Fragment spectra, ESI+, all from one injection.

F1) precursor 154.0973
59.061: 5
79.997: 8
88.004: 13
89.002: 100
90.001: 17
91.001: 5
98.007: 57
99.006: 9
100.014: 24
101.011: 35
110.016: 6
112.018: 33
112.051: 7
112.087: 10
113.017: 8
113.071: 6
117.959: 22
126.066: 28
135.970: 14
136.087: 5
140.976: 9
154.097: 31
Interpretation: Likely formula C7H11N3O ([M+H]+, ion C7H12N3O+). Some main peaks are unassigned, so the spectrum may be mixed. Observed at 6.4 min.

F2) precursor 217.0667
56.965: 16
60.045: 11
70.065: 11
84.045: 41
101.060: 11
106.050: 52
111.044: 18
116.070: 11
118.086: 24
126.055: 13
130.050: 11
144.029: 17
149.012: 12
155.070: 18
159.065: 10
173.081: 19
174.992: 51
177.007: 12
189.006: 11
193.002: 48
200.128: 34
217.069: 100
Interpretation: No formula scored well. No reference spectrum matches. Observed at 0.4 min.

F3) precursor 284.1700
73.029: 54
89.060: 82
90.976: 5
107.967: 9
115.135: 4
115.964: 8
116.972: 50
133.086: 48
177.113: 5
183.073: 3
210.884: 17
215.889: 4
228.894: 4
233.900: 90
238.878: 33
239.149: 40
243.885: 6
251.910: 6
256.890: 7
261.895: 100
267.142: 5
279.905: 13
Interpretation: Neutral losses: CH3NO to 239.149. Low-mass fragments fit 89.060 C4H9O2+, 73.029 C3H5O2+. Possible markers: 89.060 (polyethylene glycol unit). No formula scored well. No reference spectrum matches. Observed at 6.5 min.

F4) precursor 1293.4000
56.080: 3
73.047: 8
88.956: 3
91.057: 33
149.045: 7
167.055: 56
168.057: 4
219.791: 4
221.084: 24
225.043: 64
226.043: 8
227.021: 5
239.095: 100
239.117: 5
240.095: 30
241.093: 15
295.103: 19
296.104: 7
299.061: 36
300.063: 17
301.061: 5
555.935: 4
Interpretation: Likely siloxane background ion. (p = 0.95). Observed at 6.4 min.

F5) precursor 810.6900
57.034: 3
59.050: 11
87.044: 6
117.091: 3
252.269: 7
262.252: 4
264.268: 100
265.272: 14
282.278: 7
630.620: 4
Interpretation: Low-mass fragments fit 87.044 C4H7O2+, 59.050 C3H7O+. No formula scored well. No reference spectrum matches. Observed at 6.3 min.

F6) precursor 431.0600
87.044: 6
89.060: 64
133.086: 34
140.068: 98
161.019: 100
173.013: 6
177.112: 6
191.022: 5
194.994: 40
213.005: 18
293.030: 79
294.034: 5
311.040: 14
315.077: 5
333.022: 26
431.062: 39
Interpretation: Low-mass fragments fit 89.060 C4H9O2+, 87.044 C4H7O2+. Possible markers: 89.060 (polyethylene glycol unit). No formula scored well. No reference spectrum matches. Observed at 0.5 min.

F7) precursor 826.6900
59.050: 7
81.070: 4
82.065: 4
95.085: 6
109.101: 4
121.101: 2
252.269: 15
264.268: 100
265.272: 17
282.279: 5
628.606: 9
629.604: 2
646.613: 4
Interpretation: Low-mass fragments fit 95.085 C7H11+, 59.050 C3H7O+. No formula scored well. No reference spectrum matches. Observed at 5.8 min.

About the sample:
Sample origin: Homo sapiens
Mass spectrometer: Q Exactive
Run details: extract: ethanol-water (9:1); material: feces; method: C18 reverse phase, positive ESI, Q Exactive; time: day 8
